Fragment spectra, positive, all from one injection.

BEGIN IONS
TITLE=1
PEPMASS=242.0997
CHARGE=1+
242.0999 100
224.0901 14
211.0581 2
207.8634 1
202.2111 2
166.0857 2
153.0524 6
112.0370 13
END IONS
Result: Likely pantothenic acid, CC(C)(CO)C(O)C(=O)NCCC(=O)O (C9H17NO5, [M+Na]+). Retention time: 31 s.
Peak assignments: 112.0370: C3H7NNaO2+; 153.0524: C6H10NaO3+ loss of C3H7NO2; 166.0857: C9H12NO2+ loss of H5NaO3; 211.0581: C8H12NaO5+ loss of CH5N; 224.0901: C9H15NNaO4+ loss of H2O; 242.0999: C9H17NNaO5+ precursor
Chance of each structure for C9H17NO5 [M+Na]+: 84% pantothenic acid, CC(C)(CO)C(O)C(=O)NCCC(=O)O; 16% not listed

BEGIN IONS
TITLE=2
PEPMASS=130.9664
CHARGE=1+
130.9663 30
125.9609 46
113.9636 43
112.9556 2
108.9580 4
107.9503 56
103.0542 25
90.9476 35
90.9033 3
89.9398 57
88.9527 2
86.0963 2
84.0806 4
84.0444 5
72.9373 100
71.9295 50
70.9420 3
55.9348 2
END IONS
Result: Likely inorganic or metal-containing ion. Retention time: 33 s.

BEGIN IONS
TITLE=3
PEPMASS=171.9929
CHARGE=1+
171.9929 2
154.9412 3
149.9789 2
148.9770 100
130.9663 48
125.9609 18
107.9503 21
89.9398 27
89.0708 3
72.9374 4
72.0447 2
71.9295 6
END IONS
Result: Likely inorganic or metal-containing ion. Retention time: 34 s.

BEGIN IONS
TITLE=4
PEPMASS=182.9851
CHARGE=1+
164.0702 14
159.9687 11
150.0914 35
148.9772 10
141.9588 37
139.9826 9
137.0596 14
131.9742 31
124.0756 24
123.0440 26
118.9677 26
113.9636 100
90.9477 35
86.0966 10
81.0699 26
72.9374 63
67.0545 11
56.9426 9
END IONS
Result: Probably not a sample metabolite as such: iron adduct ion, FeC5H7N2O2+. A better scan would help confirm this. Retention time: 34 s.

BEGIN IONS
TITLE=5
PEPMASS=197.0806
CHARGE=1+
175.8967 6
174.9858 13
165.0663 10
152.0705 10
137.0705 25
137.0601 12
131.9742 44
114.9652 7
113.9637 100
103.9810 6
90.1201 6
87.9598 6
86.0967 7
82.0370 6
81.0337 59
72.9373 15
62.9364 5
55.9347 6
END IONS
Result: Best ion formula, uncertain: C10H13O4+. Much of the strong signal is not assigned to this ion. Retention time: 36 s.

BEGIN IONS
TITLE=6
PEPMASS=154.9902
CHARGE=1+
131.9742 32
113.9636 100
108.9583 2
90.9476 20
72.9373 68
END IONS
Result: Likely inorganic or metal-containing ion. Retention time: 36 s.

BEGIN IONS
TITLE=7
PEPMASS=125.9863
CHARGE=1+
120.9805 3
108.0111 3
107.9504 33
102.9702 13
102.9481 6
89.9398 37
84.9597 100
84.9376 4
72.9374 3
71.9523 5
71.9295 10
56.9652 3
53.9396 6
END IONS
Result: Likely inorganic or metal-containing ion. Retention time: 36 s.

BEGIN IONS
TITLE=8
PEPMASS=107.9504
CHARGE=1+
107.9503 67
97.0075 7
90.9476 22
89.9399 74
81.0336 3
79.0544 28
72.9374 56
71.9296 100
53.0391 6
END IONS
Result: Likely inorganic or metal-containing ion. Retention time: 36 s.

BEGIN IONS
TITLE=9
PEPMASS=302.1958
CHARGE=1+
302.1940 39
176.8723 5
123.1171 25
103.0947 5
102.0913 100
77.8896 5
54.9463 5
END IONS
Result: Tentatively CC1(C)CC(OC(=O)CCC(=O)O)CC(C)(C)N1CCO (C15H27NO5, [M+H]+). Retention time: 37 s.
Peak assignments: 102.0913: C5H12NO+; 123.1171: C9H15+; 302.1940: C15H28NO5+ precursor
Chance of each structure for C15H27NO5 [M+H]+: 64% CC1(C)CC(OC(=O)CCC(=O)O)CC(C)(C)N1CCO; 5% CC1(C)CC(O)CC(C)(C)N1CCOC(=O)CCC(=O)O; 4% CCON1C(C)(C)CC(OC(=O)CCC(=O)O)CC1(C)C; 3% CC(O)N1C(C)(C)CC(OC(=O)CCC(=O)O)CC1(C)C; 24% not listed

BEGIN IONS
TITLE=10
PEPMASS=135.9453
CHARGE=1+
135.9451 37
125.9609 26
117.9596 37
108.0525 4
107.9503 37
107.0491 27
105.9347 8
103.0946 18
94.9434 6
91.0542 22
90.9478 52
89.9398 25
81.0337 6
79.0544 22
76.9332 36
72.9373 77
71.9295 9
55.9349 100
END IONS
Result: Likely inorganic or metal-containing ion. Retention time: 39 s.

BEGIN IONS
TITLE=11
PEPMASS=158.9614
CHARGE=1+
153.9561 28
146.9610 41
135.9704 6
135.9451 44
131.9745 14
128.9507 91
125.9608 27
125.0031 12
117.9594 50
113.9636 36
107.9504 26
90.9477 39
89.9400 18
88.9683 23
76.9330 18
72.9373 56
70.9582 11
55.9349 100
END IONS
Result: Likely inorganic or metal-containing ion. Retention time: 39 s.

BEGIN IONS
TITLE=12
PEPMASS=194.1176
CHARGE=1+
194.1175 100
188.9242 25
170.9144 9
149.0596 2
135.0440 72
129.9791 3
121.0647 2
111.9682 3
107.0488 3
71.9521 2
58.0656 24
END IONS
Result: C11H16NO2+; most likely C11H16NO2 as [M]+. No structure assigned. Likely class: Benzene and substituted derivatives. Retention time: 47 s.
Peak assignments: 58.0656: C3H8N+; 135.0440: C8H7O2+ loss of C3H9N; 194.1175: C11H16NO2+ precursor
Chance of each structure for C11H16NO2 [M]+: 51% (4-carboxyphenyl)methyl-trimethylazanium, C[N+](C)(C)Cc1ccc(C(=O)O)cc1; 3% (3-carboxyphenyl)methyl-trimethylazanium, C[N+](C)(C)Cc1cccc(C(=O)O)c1; 46% not listed

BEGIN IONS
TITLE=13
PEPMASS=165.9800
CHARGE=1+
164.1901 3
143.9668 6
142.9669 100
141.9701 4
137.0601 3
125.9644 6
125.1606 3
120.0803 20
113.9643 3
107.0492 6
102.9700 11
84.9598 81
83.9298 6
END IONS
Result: Likely inorganic or metal-containing ion. Retention time: 51 s.

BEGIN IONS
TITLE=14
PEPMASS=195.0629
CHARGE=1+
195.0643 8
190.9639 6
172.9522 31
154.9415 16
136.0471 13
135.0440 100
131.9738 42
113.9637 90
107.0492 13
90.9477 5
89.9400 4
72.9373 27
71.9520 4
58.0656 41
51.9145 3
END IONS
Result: Best ion formula, uncertain: C8H12NaO4+. This ion alone may not settle the call. Retention time: 54 s.

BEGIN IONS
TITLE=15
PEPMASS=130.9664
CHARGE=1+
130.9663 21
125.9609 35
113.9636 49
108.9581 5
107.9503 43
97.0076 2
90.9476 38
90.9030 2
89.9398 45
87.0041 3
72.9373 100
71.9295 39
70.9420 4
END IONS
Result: Likely inorganic or metal-containing ion. Retention time: 64 s.

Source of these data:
Organism or sample type: Mus musculus
Mass spectrometer: Q Exactive
Preparation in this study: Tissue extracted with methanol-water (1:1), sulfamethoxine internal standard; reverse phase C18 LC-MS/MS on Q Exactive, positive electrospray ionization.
Study design: Mice received a single intraperitoneal dose of ampicillin, vancomycin or PBS control, and were sampled 1 and 6 days later across many body sites. The study asks how antibiotics change the metabolome of each organ. This subset covers female reproductive, kidney, bladder and adrenal tissues from plates 17-21.
Run details: method: C18 reverse phase, positive ESI, Q Exactive; extract: methanol-water (1:1); sex: female
Title: ABX 3D Mouse Plates 17-21
Accession: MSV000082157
